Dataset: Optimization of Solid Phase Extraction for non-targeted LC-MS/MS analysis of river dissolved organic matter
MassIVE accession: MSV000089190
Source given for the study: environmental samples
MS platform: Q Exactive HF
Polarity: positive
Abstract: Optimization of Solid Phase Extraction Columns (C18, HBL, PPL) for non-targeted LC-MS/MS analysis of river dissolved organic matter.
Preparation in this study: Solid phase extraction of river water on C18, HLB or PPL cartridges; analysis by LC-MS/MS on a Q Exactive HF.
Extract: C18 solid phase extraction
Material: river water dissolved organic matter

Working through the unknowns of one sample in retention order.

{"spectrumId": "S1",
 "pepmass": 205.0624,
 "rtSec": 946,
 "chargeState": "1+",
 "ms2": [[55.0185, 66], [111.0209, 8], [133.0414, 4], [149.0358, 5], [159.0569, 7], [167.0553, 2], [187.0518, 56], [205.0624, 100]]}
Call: Losses from the precursor: H2O to 187.0518, CH2O2 to 159.0569.

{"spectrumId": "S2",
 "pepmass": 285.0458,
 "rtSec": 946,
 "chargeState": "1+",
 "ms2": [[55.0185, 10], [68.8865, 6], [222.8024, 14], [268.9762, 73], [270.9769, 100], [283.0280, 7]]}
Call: Likely inorganic or metal-containing ion. Estimated probability 0.80.

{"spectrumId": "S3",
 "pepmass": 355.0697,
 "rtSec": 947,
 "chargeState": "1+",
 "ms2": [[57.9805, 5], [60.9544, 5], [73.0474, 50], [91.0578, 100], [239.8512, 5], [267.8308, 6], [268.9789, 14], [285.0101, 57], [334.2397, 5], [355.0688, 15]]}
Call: Likely siloxane background ion. Estimated probability 0.95.

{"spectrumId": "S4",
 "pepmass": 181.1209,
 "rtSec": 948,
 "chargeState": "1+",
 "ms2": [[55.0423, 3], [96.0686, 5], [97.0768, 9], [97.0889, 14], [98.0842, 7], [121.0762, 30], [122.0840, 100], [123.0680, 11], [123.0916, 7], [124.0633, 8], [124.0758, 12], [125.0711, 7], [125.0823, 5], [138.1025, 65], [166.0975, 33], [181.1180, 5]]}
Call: Fragments with one fitting formula: 166.0975 C8H12N3O+, 138.1025 C7H12N3+, 121.0762 C7H9N2+.

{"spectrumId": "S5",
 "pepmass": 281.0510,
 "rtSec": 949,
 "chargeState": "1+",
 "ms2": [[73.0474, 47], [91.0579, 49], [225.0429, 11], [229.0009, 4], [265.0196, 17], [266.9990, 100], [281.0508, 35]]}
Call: Likely siloxane background ion. Estimated probability 0.95.

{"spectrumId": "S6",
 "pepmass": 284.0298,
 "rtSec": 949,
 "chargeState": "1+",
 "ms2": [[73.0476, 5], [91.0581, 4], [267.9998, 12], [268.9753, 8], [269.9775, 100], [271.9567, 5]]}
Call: Likely inorganic or metal-containing ion. Estimated probability 0.80.

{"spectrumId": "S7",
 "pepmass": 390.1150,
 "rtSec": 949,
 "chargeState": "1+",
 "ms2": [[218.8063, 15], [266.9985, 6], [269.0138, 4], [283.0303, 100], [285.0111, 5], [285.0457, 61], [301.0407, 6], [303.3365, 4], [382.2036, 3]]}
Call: Formula candidates: C23H20NO3S+, score 0.13.

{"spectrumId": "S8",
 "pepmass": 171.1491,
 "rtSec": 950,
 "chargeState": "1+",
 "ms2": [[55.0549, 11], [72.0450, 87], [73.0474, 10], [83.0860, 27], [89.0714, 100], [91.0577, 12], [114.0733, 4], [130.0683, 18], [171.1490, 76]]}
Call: Likely formula C9H18N2O ([M+H]+, ion C9H19N2O+). Estimated probability 0.88.
Possible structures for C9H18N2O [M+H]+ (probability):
  3-Cyclohexyl-1,1-dimethylurea, CN(C)C(=O)NC1CCCCC1 (14%)
  something else (86%)

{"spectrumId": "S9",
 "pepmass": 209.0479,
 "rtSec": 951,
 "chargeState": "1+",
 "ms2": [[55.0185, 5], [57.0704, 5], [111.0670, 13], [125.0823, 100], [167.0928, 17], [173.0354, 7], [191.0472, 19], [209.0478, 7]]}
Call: Fragments with one fitting formula: 111.0670 C4H7N4+.

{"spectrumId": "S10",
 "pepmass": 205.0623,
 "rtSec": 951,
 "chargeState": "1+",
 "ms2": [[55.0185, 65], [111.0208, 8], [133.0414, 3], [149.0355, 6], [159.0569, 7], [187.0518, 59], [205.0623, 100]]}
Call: Losses from the precursor: H2O to 187.0518, CH2O2 to 159.0569.

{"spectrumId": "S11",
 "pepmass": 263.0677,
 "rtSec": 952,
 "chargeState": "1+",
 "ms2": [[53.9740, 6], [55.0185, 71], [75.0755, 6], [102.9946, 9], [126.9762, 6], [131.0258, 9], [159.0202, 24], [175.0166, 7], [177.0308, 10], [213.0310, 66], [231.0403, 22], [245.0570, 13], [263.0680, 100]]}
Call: Losses from the precursor: H2O to 245.0570, C5H8O4 to 131.0258.

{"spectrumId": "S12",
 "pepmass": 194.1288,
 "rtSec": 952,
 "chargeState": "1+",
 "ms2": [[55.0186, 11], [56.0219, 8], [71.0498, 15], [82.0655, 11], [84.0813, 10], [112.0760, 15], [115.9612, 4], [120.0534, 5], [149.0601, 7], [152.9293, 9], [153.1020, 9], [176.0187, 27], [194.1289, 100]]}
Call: The ion is C10H16N3O+. A better scan would help confirm this. Estimated probability 0.97.

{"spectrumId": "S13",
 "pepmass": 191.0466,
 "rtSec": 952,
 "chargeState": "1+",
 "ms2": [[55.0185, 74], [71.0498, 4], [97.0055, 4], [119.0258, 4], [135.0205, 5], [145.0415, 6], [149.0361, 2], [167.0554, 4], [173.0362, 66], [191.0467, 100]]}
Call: Losses from the precursor: H2O to 173.0362. Tentative composition C7H12O4P+. Estimated probability 0.61.

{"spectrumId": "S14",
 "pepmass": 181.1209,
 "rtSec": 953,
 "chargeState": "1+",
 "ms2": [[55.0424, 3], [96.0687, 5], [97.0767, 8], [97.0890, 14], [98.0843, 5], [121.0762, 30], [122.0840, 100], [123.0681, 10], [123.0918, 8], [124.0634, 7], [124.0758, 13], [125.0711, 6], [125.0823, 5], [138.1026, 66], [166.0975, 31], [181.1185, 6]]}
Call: Fragments with one fitting formula: 166.0975 C8H12N3O+, 138.1026 C7H12N3+, 121.0762 C7H9N2+.

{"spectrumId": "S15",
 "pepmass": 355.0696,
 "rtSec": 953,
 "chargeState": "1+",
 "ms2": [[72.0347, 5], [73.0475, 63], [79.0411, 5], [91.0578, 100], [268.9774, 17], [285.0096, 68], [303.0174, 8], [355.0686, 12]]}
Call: Likely siloxane background ion. Estimated probability 0.95.

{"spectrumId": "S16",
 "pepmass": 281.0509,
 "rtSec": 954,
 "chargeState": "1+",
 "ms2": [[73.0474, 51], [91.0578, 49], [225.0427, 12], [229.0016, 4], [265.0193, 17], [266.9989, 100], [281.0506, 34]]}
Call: Likely siloxane background ion. Estimated probability 0.95.

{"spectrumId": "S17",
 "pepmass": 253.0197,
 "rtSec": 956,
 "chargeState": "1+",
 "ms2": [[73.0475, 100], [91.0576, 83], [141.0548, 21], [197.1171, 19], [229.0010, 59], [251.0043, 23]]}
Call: Reads as iron adduct ion (FeC7H17O4S+). Estimated probability 0.92.

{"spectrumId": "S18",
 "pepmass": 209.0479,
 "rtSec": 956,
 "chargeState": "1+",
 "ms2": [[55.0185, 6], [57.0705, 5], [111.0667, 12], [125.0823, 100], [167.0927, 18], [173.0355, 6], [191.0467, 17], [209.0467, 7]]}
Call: Fragments with one fitting formula: 111.0667 C4H7N4+.

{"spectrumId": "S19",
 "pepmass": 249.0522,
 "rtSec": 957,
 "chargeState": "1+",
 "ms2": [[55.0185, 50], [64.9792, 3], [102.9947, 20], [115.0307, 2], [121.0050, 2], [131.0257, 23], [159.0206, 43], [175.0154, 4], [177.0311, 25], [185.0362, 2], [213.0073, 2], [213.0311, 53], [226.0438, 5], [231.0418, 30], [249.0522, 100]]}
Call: Losses from the precursor: H2O to 231.0418, 2 H2O to 213.0311, C6H10O4 to 102.9947. Tentative composition C9H14O6P+. Estimated probability 0.79.
Possible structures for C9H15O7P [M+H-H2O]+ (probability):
  3-[bis(2-carboxyethyl)phosphoryl]propanoic acid, O=C(O)CCP(=O)(CCC(=O)O)CCC(=O)O (30%)
  something else (70%)

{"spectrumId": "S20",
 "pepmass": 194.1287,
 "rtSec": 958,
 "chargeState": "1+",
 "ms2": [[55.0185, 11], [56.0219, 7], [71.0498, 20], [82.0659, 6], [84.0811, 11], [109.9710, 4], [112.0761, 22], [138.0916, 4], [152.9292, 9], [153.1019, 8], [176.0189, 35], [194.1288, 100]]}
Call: The ion is C10H16N3O+. A better scan would help confirm this. Estimated probability 0.97.

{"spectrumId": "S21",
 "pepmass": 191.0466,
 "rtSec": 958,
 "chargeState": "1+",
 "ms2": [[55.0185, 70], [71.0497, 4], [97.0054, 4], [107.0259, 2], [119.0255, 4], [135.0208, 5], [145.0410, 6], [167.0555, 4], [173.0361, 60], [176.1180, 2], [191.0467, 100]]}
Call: Losses from the precursor: H2O to 173.0361. Tentative composition C7H12O4P+. Estimated probability 0.61.

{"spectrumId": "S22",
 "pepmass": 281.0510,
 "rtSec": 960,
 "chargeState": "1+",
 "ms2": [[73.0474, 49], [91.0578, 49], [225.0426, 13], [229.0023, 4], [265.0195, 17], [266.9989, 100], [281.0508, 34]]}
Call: Likely siloxane background ion. Estimated probability 0.95.

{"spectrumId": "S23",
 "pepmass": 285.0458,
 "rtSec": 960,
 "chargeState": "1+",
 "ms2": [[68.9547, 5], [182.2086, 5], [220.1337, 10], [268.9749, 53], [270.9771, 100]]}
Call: Likely inorganic or metal-containing ion. A better scan would help confirm this. Estimated probability 0.78.
